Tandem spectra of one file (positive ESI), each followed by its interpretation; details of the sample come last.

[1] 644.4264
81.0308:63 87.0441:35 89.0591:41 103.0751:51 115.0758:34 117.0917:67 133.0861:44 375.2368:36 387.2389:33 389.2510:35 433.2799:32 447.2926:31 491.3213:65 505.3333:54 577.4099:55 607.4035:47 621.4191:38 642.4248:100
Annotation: Low-mass fragments fit 133.0861 C6H13O3+, 117.0917 C6H13O2+, 115.0758 C6H11O2+, 87.0441 C4H7O2+. Formula: undetermined. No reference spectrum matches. tR 39.8 min.

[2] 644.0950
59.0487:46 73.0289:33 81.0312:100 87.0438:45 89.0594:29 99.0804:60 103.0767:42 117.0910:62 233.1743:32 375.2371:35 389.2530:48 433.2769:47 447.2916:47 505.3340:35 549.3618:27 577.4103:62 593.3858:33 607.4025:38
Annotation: Low-mass fragments fit 117.0910 C6H13O2+, 99.0804 C6H11O+, 89.0594 C4H9O2+, 87.0438 C4H7O2+, 73.0289 C3H5O2+, 59.0487 C3H7O+. Formula: undetermined. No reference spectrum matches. tR 39.7 min.

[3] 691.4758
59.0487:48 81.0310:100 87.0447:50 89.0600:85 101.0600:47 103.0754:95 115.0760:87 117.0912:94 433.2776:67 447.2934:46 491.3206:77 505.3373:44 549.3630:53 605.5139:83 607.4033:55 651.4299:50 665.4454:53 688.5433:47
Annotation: Low-mass fragments fit 117.0912 C6H13O2+, 115.0760 C6H11O2+, 103.0754 C5H11O2+, 101.0600 C5H9O2+, 89.0600 C4H9O2+, 87.0447 C4H7O2+, 59.0487 C3H7O+. Formula: undetermined. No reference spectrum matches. tR 39.5 min.

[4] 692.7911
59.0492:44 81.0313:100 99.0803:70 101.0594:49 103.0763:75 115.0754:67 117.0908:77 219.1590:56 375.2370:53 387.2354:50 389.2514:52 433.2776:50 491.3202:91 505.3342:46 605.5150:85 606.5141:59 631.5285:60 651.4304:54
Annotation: Low-mass fragments fit 115.0754 C6H11O2+, 99.0803 C6H11O+, 59.0492 C3H7O+. Formula: undetermined. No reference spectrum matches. tR 39.7 min.

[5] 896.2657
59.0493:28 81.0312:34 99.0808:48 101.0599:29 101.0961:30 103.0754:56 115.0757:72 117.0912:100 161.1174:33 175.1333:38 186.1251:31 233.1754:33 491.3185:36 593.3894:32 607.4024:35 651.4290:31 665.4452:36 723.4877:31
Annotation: Low-mass fragments fit 161.1174 C8H17O3+, 117.0912 C6H13O2+, 115.0757 C6H11O2+, 103.0754 C5H11O2+, 101.0961 C6H13O+, 101.0599 C5H9O2+, 99.0808 C6H11O+, 59.0493 C3H7O+. Formula: undetermined. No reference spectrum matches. tR 39.5 min.

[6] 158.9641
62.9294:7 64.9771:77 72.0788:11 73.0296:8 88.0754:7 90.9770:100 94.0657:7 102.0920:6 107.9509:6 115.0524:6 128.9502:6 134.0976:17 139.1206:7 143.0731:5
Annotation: Reads as inorganic or metal-containing ion. tR 40.0 min.

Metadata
Species: Streptomyces
Mass spectrometer: maXis
Preparation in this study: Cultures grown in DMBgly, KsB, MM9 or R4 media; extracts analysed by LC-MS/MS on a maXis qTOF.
Strain: DH12
Medium: R4
Dataset: Dataset Creation from GNPS Molcular Networking - Pseudomonas, streptomycetes, and Nocardia spp.
